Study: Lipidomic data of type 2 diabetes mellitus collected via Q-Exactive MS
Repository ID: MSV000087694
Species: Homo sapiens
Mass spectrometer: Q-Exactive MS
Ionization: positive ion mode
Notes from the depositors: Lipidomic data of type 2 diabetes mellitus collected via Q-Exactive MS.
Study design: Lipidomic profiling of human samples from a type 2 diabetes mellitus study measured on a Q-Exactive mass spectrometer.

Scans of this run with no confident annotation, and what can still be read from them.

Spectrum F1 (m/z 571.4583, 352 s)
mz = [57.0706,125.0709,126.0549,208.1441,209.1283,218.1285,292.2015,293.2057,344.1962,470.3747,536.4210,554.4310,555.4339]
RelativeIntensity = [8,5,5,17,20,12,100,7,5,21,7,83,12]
Ion formula probably C34H59N4O3+.

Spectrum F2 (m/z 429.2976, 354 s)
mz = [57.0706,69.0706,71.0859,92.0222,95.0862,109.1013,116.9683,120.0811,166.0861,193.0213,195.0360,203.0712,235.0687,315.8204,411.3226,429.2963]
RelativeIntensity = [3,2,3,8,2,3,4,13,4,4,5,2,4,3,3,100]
Low-mass fragments fit 120.0811 C8H10N+, 109.1013 C8H13+, 95.0862 C7H11+, 71.0859 C5H11+, 69.0706 C5H9+, 57.0706 C4H9+.

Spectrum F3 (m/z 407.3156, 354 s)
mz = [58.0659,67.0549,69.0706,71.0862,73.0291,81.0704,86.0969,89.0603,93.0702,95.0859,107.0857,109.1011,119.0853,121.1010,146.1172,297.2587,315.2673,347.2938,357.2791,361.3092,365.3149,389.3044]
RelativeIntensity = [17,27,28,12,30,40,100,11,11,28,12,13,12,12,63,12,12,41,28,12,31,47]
Low-mass fragments fit 121.1010 C9H13+, 109.1011 C8H13+, 107.0857 C8H11+, 95.0859 C7H11+, 93.0702 C7H9+, 89.0603 C4H9O2+, 86.0969 C5H12N+, 81.0704 C6H9+, 73.0291 C3H5O2+, 71.0862 C5H11+, 69.0706 C5H9+, 67.0549 C5H7+.

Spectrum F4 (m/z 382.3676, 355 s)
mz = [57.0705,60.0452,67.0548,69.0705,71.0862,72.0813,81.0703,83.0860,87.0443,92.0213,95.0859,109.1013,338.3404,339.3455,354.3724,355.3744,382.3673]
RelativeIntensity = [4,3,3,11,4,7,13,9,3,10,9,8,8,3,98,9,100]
Composition C24H48NO2+; not identified further.

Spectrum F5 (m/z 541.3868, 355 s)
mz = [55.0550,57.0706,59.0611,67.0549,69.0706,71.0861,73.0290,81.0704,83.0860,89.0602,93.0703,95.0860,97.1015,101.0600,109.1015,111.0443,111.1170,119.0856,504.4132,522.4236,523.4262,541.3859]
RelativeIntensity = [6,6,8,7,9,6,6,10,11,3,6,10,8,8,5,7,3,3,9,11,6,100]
Low-mass fragments fit 119.0856 C9H11+, 111.1170 C8H15+, 111.0443 C6H7O2+, 109.1015 C8H13+, 101.0600 C5H9O2+, 97.1015 C7H13+, 95.0860 C7H11+, 93.0703 C7H9+, 89.0602 C4H9O2+, 83.0860 C6H11+, 81.0704 C6H9+, 73.0290 C3H5O2+, 71.0861 C5H11+, 69.0706 C5H9+, 67.0549 C5H7+.

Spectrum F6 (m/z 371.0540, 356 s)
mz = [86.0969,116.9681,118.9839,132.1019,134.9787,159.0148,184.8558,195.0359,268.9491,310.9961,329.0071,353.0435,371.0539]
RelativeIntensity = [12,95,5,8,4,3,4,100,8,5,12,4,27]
Reads as metal adduct ion. (p = 0.78)

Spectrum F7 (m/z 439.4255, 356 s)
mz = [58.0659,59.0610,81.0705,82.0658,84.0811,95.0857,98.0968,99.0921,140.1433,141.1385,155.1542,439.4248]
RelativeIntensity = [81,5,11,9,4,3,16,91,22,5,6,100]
Ion formula probably C27H55N2O2+. (p = 0.67).
Fragment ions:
- 58.0659 C3H8N+
- 59.0610 C2H7N2+
- 81.0705 C6H9+
- 82.0658 C5H8N+
- 84.0811 C5H10N+
- 98.0968 C6H12N+
- 99.0921 C5H11N2+
- 140.1433 C9H18N+
- 141.1385 C8H17N2+
- 155.1542 C9H19N2+
- 439.4248 precursor

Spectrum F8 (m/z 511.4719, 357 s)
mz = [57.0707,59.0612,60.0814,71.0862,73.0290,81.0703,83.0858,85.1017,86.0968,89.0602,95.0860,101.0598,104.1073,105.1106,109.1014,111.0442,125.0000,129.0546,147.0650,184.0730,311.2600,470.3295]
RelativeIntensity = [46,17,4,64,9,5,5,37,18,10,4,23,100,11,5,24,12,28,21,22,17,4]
Low-mass fragments fit 129.0546 C6H9O3+, 111.0442 C6H7O2+, 104.1073 C5H14NO+, 101.0598 C5H9O2+, 89.0602 C4H9O2+, 86.0968 C5H12N+, 85.1017 C6H13+, 81.0703 C6H9+, 73.0290 C3H5O2+, 71.0862 C5H11+.

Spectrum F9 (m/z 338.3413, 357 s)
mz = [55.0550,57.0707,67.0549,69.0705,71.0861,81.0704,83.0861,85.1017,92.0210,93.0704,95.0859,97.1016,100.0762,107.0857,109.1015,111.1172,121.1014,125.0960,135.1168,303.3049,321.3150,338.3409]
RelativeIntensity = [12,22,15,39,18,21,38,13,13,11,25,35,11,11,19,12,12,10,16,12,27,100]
Ion C22H44NO+, likely [M+H]+ of C22H43NO; structure open. (p = 0.92).
Fragment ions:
- 55.0550 C4H7+
- 57.0707 C4H9+
- 67.0549 C5H7+
- 69.0705 C5H9+
- 71.0861 C5H11+
- 81.0704 C6H9+
- 83.0861 C6H11+
- 85.1017 C6H13+
- 93.0704 C7H9+
- 95.0859 C7H11+
- 97.1016 C7H13+
- 100.0762 C5H10NO+
- 107.0857 C8H11+
- 109.1015 C8H13+
- 111.1172 C8H15+
- 121.1014 C9H13+
- 125.0960 C8H13O+
- 135.1168 C10H15+
- 303.3049 C22H39+
- 321.3150 C22H41O+
- 338.3409 precursor

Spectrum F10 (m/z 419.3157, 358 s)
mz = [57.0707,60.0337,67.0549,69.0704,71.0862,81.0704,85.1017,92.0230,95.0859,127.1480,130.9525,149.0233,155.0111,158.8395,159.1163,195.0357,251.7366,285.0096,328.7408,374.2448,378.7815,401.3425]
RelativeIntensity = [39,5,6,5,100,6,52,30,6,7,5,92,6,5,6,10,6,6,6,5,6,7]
Ion C26H43O4+, likely [M+H]+ of C26H42O4; structure open. (p = 0.95).
Ranked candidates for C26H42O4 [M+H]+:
- Diisononyl phthalate, CC(C)CCCCCCOC(=O)c1ccccc1C(=O)OCCCCCCC(C)C 0.30
- Bis(3,5,5-trimethylhexyl) phthalate, CC(CCOC(=O)c1ccccc1C(=O)OCCC(C)CC(C)(C)C)CC(C)(C)C 0.04
- other 0.66
Fragment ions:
- 57.0707 C4H9+
- 67.0549 C5H7+
- 69.0704 C5H9+
- 71.0862 C5H11+
- 81.0704 C6H9+
- 85.1017 C6H13+
- 95.0859 C7H11+
- 127.1480 C9H19+
- 149.0233 C8H5O3+
- 159.1163 C12H15+

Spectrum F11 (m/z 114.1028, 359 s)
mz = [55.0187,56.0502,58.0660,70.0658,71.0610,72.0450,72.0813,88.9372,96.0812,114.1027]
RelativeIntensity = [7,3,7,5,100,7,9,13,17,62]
Ion C5H12N3+, likely [M+H]+ of C5H11N3; structure open. (p = 0.73).
Fragment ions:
- 58.0660 C3H8N+
- 70.0658 C4H8N+
- 71.0610 C3H7N2+
- 72.0813 C4H10N+
- 114.1027 precursor

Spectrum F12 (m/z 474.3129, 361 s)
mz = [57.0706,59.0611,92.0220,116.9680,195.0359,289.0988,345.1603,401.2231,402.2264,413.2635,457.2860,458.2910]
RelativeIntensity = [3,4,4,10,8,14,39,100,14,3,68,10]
Ion formula probably C28H45NO3P+. This scan alone may not settle the call.

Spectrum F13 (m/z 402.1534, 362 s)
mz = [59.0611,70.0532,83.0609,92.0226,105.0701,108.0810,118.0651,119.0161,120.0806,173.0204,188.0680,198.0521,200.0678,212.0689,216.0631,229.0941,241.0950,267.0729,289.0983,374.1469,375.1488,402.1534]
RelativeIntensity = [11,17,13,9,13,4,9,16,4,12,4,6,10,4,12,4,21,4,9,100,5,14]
Low-mass fragments fit 118.0651 C8H8N+, 105.0701 C8H9+, 83.0609 C4H7N2+, 59.0611 C2H7N2+. Candidate ion formulas, none certain: C15H22ClN9NaO+ (score 0.36, explains 86%).

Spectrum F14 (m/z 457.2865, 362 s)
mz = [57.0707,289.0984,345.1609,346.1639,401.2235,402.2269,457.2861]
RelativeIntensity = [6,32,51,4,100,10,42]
Ion C28H42O3P+, likely [M+H]+ of C28H41O3P; structure open.

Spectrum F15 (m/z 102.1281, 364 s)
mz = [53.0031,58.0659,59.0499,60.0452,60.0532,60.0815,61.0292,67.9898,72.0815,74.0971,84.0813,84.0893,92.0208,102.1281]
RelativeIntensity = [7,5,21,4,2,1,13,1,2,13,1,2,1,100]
Ion formula probably C6H16N+.

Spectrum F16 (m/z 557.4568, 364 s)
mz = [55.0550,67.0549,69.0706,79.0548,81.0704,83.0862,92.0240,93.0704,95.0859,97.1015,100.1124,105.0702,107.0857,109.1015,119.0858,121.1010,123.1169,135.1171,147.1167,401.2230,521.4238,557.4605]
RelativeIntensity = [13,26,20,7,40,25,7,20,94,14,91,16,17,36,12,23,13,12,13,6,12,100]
Ion formula probably C36H61O4+. This scan alone may not settle the call. (p = 0.83).
Fragment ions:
- 55.0550 C4H7+
- 67.0549 C5H7+
- 69.0706 C5H9+
- 79.0548 C6H7+
- 81.0704 C6H9+
- 83.0862 C6H11+
- 93.0704 C7H9+
- 95.0859 C7H11+
- 97.1015 C7H13+
- 105.0702 C8H9+
- 107.0857 C8H11+
- 109.1015 C8H13+
- 119.0858 C9H11+
- 121.1010 C9H13+
- 123.1169 C9H15+
- 135.1171 C10H15+
- 147.1167 C11H15+
- 557.4605 precursor

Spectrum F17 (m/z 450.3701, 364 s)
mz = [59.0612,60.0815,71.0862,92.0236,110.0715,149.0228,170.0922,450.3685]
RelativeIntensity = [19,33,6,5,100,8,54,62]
Ion formula probably C26H48N3O3+. Class: Carboxylic acids and derivatives. (p = 0.61).
Fragment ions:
- 59.0612 C2H7N2+
- 60.0815 C3H10N+
- 71.0862 C5H11+
- 110.0715 C5H8N3+
- 149.0228 C8H5O3+
- 170.0922 C7H12N3O2+
- 450.3685 precursor

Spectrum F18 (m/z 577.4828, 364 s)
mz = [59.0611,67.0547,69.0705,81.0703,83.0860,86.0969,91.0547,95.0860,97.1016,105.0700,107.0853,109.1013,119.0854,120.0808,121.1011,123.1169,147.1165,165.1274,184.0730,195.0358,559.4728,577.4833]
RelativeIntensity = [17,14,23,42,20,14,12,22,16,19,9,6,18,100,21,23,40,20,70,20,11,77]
Low-mass fragments fit 165.1274 C11H17O+, 123.1169 C9H15+, 121.1011 C9H13+, 120.0808 C8H10N+, 119.0854 C9H11+, 109.1013 C8H13+, 105.0700 C8H9+, 97.1016 C7H13+, 95.0860 C7H11+, 91.0547 C7H7+, 86.0969 C5H12N+, 83.0860 C6H11+, 81.0703 C6H9+, 69.0705 C5H9+, 67.0547 C5H7+.

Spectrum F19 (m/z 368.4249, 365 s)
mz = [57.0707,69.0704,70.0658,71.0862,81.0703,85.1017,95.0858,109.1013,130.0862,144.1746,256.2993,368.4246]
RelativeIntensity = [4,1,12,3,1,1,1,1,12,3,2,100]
Ion formula probably C25H54N+.

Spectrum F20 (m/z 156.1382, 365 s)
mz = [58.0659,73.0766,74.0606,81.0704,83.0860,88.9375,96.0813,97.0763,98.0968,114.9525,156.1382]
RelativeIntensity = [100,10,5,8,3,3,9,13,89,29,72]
Tentatively Triacetonamine, CC1(C)CC(=O)CC(C)(C)N1 (C9H17NO, [M+H]+). (p = 0.66).
Ranked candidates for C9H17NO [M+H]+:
- Triacetonamine, CC1(C)CC(=O)CC(C)(C)N1 0.66
- other 0.34
Fragment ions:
- 58.0659 C3H8N+
- 74.0606 C3H8NO+
- 81.0704 C6H9+
- 96.0813 C6H10N+
- 98.0968 C6H12N+
- 156.1382 precursor

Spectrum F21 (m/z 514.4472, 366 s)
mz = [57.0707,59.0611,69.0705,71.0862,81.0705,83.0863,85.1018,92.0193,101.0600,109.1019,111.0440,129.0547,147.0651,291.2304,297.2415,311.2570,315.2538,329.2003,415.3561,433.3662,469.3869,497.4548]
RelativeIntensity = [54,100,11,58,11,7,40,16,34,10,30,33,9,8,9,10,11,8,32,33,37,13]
Low-mass fragments fit 129.0547 C6H9O3+, 111.0440 C6H7O2+, 109.1019 C8H13+, 101.0600 C5H9O2+, 85.1018 C6H13+, 81.0705 C6H9+, 71.0862 C5H11+, 69.0705 C5H9+.

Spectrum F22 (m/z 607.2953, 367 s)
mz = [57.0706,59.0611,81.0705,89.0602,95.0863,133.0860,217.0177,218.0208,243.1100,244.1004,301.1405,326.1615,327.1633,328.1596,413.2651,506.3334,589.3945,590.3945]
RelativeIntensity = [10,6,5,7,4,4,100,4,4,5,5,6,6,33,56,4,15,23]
Low-mass fragments fit 89.0602 C4H9O2+, 59.0611 C2H7N2+.
